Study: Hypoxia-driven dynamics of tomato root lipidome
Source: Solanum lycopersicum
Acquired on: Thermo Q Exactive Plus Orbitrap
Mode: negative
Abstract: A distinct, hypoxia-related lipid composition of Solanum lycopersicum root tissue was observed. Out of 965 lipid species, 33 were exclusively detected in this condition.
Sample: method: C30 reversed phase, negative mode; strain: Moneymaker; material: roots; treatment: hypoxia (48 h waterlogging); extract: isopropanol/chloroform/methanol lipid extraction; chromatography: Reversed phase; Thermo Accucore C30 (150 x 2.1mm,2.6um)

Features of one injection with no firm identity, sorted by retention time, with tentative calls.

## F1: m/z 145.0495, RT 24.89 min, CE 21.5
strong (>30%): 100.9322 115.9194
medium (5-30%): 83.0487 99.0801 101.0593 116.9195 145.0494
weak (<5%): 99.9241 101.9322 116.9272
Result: Reads as inorganic or metal-containing ion. The spectrum may be mixed.

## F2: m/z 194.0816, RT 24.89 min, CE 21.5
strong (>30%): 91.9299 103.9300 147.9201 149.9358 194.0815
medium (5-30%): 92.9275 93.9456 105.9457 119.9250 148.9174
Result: Reads as inorganic or metal-containing ion. The spectrum may be mixed.

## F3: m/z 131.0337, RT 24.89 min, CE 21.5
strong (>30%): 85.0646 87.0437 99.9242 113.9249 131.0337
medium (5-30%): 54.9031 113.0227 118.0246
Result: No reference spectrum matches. Formula: undetermined. Losses from the precursor: CO2 to 87.0437. The spectrum may be mixed.

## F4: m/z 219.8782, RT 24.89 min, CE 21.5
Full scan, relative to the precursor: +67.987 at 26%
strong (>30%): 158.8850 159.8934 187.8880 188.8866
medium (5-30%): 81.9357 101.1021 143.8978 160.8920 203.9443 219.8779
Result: Reads as inorganic or metal-containing ion.

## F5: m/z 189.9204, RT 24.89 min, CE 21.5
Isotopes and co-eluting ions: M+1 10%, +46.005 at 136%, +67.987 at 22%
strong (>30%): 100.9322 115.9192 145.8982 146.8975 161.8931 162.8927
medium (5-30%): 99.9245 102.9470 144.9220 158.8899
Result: Reads as inorganic or metal-containing ion.

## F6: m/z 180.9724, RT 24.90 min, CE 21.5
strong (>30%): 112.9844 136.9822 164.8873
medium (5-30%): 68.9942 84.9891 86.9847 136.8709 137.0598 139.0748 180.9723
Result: Reads as inorganic or metal-containing ion. The spectrum may be mixed.

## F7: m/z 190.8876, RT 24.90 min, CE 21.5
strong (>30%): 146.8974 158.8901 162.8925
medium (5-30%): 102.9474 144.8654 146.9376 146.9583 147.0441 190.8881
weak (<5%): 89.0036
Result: Reads as inorganic or metal-containing ion. The spectrum may be mixed.

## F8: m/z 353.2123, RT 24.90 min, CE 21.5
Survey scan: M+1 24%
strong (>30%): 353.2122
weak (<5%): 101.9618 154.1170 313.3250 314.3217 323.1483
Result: Tentative composition C23H29O3-. A better scan would help confirm this.

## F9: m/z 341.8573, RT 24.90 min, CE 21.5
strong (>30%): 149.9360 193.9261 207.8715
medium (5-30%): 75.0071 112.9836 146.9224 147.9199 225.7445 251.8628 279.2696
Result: Reads as inorganic or metal-containing ion.

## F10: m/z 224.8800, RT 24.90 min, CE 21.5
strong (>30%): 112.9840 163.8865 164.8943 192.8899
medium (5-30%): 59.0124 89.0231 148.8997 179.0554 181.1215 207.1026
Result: Reads as inorganic or metal-containing ion. The spectrum may be mixed.

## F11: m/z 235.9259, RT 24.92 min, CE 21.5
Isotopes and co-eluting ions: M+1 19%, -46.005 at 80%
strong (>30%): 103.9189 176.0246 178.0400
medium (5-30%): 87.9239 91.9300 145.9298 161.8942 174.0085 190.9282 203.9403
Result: Reads as inorganic or metal-containing ion.

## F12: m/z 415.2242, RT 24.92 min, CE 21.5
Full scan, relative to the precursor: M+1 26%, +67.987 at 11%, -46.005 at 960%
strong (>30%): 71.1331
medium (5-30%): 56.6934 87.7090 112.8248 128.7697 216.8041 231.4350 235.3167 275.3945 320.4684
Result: Tentative composition C23H31N2O5-. This ion alone may not settle the call. Some main peaks are unassigned, so the spectrum may be mixed.

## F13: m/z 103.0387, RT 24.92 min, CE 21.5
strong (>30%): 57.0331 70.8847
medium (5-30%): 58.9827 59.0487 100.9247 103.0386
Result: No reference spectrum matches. Formula: undetermined. Losses from the precursor: CO2 to 59.0487, CH2O2 to 57.0331.

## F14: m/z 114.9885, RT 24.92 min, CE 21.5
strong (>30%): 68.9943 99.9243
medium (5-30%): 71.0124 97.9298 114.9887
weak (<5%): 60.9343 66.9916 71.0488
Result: Reads as inorganic or metal-containing ion. A better scan would help confirm this. The spectrum may be mixed.

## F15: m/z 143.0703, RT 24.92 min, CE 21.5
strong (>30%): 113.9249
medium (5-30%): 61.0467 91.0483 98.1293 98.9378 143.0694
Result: Reads as inorganic or metal-containing ion. A better scan would help confirm this. The spectrum may be mixed.

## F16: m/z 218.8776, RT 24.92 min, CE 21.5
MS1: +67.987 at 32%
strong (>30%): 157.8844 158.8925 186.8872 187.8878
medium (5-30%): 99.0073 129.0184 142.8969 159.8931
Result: Reads as inorganic or metal-containing ion.

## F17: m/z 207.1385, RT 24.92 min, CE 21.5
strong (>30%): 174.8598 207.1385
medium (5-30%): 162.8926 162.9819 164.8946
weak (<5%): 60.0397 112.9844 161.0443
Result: Reads as inorganic or metal-containing ion. The spectrum may be mixed.

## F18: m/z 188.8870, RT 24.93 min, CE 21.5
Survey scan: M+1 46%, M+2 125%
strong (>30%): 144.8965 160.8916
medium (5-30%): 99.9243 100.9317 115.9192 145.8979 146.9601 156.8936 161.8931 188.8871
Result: Reads as inorganic or metal-containing ion.

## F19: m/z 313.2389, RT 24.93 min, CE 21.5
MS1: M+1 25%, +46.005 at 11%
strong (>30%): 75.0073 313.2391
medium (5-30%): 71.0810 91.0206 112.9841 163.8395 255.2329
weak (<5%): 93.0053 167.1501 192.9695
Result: Ion C18H33O4-, likely [M-H]- of C18H34O4; structure open.

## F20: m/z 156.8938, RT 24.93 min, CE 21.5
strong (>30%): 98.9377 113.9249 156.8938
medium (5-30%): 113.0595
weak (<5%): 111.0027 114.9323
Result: Reads as inorganic or metal-containing ion. The spectrum may be mixed.

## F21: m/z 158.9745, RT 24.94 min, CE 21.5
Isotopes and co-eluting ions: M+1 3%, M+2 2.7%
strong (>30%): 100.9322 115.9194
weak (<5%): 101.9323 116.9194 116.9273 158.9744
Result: Reads as inorganic or metal-containing ion.

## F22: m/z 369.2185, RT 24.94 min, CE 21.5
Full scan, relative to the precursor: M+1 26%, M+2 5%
strong (>30%): 233.1659 [C14H21N2O-] 295.1820 [C19H23N2O- loss of C3H6O2]
medium (5-30%): 92.8599 112.9843
Result: Tentative composition C22H29N2O3-. A better scan would help confirm this.

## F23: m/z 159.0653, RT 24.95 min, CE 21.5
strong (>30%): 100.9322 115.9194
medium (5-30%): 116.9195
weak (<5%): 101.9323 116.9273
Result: Reads as inorganic or metal-containing ion. The spectrum may be mixed.

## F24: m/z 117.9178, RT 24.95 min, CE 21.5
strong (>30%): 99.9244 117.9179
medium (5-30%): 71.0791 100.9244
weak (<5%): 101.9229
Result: Reads as inorganic or metal-containing ion. A better scan would help confirm this. The spectrum may be mixed.

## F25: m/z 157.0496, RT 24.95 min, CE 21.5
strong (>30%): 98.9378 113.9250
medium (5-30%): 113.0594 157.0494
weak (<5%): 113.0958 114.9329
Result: Reads as inorganic or metal-containing ion. The spectrum may be mixed.

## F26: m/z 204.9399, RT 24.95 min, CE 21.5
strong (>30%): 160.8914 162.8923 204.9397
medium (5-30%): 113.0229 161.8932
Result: Reads as inorganic or metal-containing ion.

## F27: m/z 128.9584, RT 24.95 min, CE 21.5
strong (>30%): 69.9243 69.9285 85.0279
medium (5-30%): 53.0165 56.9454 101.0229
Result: Reads as inorganic or metal-containing ion. A better scan would help confirm this. The spectrum may be mixed.

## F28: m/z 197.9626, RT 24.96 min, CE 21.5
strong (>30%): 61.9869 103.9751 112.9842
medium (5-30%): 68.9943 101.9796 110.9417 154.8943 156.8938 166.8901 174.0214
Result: Reads as inorganic or metal-containing ion.

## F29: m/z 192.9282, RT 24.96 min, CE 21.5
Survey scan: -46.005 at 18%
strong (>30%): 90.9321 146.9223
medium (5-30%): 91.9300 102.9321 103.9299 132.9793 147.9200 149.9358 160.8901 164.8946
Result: Reads as inorganic or metal-containing ion.

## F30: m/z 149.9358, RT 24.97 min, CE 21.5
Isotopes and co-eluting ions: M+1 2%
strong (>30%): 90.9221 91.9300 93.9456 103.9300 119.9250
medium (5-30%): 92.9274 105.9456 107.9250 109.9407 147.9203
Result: Reads as inorganic or metal-containing ion.
